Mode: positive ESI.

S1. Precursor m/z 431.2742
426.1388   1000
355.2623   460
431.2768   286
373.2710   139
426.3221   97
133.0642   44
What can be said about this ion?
Ion formula C24H40NaO5+; adduct and structure open. Much of the strong signal is not assigned to this ion. RT = 0.5 min

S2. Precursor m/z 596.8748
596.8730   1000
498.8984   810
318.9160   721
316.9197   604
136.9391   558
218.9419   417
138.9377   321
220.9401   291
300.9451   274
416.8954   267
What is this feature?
Likely inorganic or metal-containing ion. RT = 0.4 min

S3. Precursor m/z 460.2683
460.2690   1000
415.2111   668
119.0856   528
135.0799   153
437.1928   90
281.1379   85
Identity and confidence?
Ion formula probably C26H38NO6+. RT = 0.6 min.
Fragment ions: m/z 460.2690 C26H38NO6+ (precursor); m/z 415.2111 C24H31O6+ (C2H7N lost); m/z 281.1379 C15H21O5+ (C11H17NO lost); m/z 135.0799 C9H11O+; m/z 119.0856 C9H11+

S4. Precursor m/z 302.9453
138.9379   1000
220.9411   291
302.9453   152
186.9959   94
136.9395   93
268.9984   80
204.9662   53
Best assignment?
Likely inorganic or metal-containing ion. RT = 0.4 min

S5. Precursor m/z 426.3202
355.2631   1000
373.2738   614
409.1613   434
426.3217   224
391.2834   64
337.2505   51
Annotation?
[M+NH4]+ of C24H40O5; best candidate, uncertain: cholic acid, CC(CCC(=O)O)C1CCC2C3C(O)CC4CC(O)CCC4(C)C3CC(O)C12C. Class: Steroids and steroid derivatives. RT = 0.5 min.
Fragment ions: m/z 426.3217 C24H44NO5+ (precursor); m/z 391.2834 C24H39O4+ (H2O + NH3 lost); m/z 373.2738 C24H37O3+ (2 H2O + NH3 lost); m/z 355.2631 C24H35O2+ (H9NO3 lost); m/z 337.2505 C24H33O+ (H11NO4 lost)
Possible structures for C24H40O5 [M+NH4]+ (probability): 0.63 cholic acid, CC(CCC(=O)O)C1CCC2C3C(O)CC4CC(O)CCC4(C)C3CC(O)C12C; 0.04 avicholic acid, CC(CCC(=O)O)C1C(O)CC2C3C(O)CC4CC(O)CCC4(C)C3CCC21C; 0.33 other

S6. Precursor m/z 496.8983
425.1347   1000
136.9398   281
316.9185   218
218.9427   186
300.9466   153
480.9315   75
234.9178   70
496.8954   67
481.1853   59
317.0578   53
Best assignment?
Likely inorganic or metal-containing ion. RT = 0.5 min

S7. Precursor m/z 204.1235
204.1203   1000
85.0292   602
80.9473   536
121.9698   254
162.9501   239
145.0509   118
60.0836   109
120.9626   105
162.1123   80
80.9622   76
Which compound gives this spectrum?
Neutral losses: C2H2O to 162.1123, C3H9N to 145.0509. Fragments with one fitting formula: 85.0292 C4H5O2+. RT = 0.4 min

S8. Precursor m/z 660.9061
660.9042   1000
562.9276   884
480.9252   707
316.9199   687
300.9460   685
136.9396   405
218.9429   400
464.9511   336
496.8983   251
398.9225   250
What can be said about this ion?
Likely inorganic or metal-containing ion. RT = 0.4 min

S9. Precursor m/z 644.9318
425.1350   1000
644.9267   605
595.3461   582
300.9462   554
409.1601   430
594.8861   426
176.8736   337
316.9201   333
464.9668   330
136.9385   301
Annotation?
Likely inorganic or metal-containing ion. A better scan would help confirm this. RT = 0.5 min

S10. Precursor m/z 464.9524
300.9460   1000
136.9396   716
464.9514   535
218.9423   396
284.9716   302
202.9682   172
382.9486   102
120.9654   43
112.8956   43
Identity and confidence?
Likely inorganic or metal-containing ion. RT = 0.4 min

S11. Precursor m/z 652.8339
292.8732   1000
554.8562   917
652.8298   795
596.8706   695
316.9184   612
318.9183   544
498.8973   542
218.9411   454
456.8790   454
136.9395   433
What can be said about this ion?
Likely inorganic or metal-containing ion. RT = 0.4 min

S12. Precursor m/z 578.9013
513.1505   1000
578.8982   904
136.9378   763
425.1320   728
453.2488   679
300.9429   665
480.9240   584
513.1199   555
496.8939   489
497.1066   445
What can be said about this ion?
Likely inorganic or metal-containing ion. A better scan would help confirm this. RT = 0.5 min

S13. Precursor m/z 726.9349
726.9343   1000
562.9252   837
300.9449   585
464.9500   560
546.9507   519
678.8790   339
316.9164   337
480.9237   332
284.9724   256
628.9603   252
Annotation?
Likely salt cluster ion: C14H24O18PNa6K2+. RT = 0.4 min

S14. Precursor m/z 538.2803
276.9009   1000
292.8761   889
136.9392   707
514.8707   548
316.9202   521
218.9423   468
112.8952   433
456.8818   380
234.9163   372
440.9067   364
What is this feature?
Ion formula probably C26H45NNaO7S+. A better scan would help confirm this. Much of the strong signal is not assigned to this ion. RT = 0.4 min

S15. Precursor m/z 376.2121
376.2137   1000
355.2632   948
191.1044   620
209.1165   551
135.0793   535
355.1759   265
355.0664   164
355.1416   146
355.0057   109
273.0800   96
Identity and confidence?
Ion formula C21H30NO5+; adduct and structure open. RT = 0.5 min

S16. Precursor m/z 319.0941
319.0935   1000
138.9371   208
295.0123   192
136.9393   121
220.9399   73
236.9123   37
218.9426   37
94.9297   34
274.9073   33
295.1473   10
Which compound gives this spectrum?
Ion formula probably C15H20KO5+. Another ion of the same compound would help confirm this. RT = 0.5 min

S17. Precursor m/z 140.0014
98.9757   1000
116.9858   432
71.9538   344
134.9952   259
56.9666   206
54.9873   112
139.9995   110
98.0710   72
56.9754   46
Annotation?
Likely inorganic or metal-containing ion. RT = 0.1 min

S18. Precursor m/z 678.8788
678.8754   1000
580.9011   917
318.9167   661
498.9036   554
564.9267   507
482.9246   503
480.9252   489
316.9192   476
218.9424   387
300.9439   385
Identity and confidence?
Likely inorganic or metal-containing ion. RT = 0.4 min

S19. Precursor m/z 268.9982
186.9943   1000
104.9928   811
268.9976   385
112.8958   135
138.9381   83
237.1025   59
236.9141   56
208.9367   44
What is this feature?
Likely salt cluster ion: C6H9O6Na4+. RT = 0.4 min

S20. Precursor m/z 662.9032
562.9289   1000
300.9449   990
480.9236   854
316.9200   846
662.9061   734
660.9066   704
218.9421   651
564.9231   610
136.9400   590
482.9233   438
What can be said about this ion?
Likely inorganic or metal-containing ion. RT = 0.4 min

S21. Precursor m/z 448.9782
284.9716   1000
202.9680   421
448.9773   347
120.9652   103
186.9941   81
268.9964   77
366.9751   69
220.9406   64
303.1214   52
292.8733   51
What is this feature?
Likely inorganic or metal-containing ion. RT = 0.4 min

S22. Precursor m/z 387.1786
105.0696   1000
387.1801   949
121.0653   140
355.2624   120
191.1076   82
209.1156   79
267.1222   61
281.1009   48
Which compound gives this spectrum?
Ion C22H27O6+, likely [M+H]+ of C22H26O6; structure open. RT = 0.5 min.
Fragment ions: m/z 387.1801 C22H27O6+ (precursor); m/z 281.1009 C14H17O6+ (C8H10 lost); m/z 267.1222 C14H19O5+ (C8H8O lost); m/z 209.1156 C12H17O3+ (C10H10O3 lost); m/z 191.1076 C12H15O2+ (C10H12O4 lost); m/z 121.0653 C8H9O+; m/z 105.0696 C8H9+
Possible structures for C22H26O6 [M+H]+ (probability): 0.51 Cc1ccc(C2OC3COC(c4ccc(C)cc4)OC3C(C(O)CO)O2)cc1; 0.05 Cc1ccc(C2OCC(C3OC(c4ccc(C)cc4)OC3C(O)CO)O2)cc1; 0.04 Cc1ccc(C2OCC(C(O)C(O)C3COC(c4ccc(C)cc4)O3)O2)cc1; 0.40 other

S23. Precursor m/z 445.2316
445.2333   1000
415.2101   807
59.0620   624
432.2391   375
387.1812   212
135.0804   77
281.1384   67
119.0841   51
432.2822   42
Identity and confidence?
Ion formula probably C24H33N2O6+. Another ion of the same compound would help confirm this. RT = 0.5 min

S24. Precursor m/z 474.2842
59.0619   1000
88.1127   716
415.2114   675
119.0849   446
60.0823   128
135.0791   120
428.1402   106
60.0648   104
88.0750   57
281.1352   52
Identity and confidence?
Neutral losses: C3H9N to 415.2114. Fragments with one fitting formula: 88.1127 C5H14N+, 88.0750 C4H10NO+. RT = 0.5 min

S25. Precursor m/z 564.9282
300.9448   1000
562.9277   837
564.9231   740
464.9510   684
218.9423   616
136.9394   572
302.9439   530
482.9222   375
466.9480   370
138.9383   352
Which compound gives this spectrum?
Likely inorganic or metal-containing ion. RT = 0.4 min

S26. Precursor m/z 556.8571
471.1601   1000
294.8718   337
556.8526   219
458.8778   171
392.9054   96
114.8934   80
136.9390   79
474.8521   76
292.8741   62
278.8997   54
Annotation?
Likely inorganic or metal-containing ion. RT = 0.4 min

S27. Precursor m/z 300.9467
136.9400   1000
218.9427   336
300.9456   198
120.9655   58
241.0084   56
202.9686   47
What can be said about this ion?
Likely inorganic or metal-containing ion. RT = 0.4 min

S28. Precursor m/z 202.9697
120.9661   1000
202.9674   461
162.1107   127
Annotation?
Likely salt cluster ion: C2H6O6PNa2+. RT = 0.4 min

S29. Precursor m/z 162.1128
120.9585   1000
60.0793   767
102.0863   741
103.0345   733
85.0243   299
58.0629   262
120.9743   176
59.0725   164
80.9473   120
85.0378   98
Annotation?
Ion formula C7H16NO3+; adduct and structure open. RT = 0.4 min

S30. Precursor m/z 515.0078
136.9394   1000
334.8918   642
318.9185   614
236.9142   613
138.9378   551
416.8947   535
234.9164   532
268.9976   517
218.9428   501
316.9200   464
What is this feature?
Likely inorganic or metal-containing ion. RT = 0.4 min

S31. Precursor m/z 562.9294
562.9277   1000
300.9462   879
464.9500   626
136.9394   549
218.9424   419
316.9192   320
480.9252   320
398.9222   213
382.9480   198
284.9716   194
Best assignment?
Likely inorganic or metal-containing ion. RT = 0.4 min

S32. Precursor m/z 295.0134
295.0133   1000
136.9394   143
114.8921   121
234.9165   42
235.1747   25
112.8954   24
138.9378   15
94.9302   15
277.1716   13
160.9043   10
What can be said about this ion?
Likely inorganic or metal-containing ion. RT = 0.4 min

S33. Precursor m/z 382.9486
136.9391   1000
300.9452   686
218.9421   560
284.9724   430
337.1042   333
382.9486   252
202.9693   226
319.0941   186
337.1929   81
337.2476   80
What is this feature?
Likely inorganic or metal-containing ion. RT = 0.5 min

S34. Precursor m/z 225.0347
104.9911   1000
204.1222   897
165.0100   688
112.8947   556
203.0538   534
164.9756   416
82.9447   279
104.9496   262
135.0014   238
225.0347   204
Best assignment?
Likely inorganic or metal-containing ion. A better scan would help confirm this. RT = 0.4 min

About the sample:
Run type: pooled QC
Data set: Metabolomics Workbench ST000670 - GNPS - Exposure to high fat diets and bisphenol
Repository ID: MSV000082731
